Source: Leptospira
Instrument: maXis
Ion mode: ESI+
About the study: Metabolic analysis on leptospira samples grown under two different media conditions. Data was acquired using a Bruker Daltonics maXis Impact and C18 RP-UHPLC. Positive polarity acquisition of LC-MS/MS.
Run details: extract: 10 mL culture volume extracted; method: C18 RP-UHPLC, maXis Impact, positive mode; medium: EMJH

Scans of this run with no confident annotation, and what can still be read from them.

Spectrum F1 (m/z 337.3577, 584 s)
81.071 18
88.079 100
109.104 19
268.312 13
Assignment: Ion formula probably C22H45N2+. Some main peaks are unassigned, so the spectrum may be mixed.

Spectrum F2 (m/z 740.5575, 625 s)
109.107 6
120.973 37
164.018 100
184.082 6
265.268 12
309.296 33
311.313 19
337.327 8
339.308 7 C25H39+
577.550 51
578.554 21
599.533 49
600.537 21
603.568 92
604.573 23
697.517 37 C38H75NaO7P+ (C2H5N lost)
698.519 15
737.039 21
737.548 24
738.053 14
738.551 8
740.558 47
Assignment: Ion formula probably C40H80NNaO7P+.

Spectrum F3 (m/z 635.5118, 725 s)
283.297 12 C19H39O+
284.299 9
309.313 64 C21H41O+
310.318 15
632.485 12
633.492 24
633.997 15
635.512 100 C34H72N2O6P+ (precursor)
Assignment: A weak lead: CerP 34:1;O2, C34H68NO6P, [M+NH4]+.

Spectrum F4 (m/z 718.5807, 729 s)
95.091 3
109.108 2
184.085 3
239.253 5
265.269 6
282.297 5
313.294 3
339.311 3
575.538 11
576.542 4
577.554 100 C38H73O3+ (C2H8NO4P lost)
578.557 44
579.561 8
Assignment: Ion formula probably C40H81NO7P+. This ion alone may not settle the call.

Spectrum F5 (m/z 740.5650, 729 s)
120.974 35
164.019 100
182.030 6
184.084 9
265.270 11
339.313 7
415.249 7
575.537 6
577.554 50
578.558 21
579.558 5
597.519 6
599.537 52 C38H72NaO3+ (C2H8NO4P lost)
600.541 23
601.553 8 C38H74NaO3+ (C2H6NO4P lost)
603.571 97 C38H76NaO3+ (C2H4NO4P lost)
604.575 23
695.504 5 C38H73NaO7P+ (C2H7N lost)
697.519 35 C38H75NaO7P+ (C2H5N lost)
698.522 15
738.548 10
740.564 70 C40H80NNaO7P+ (precursor)
Assignment: Ion formula probably C40H80NNaO7P+.

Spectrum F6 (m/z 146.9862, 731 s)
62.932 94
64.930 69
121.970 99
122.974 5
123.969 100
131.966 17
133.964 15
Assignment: Likely inorganic or metal-containing ion.
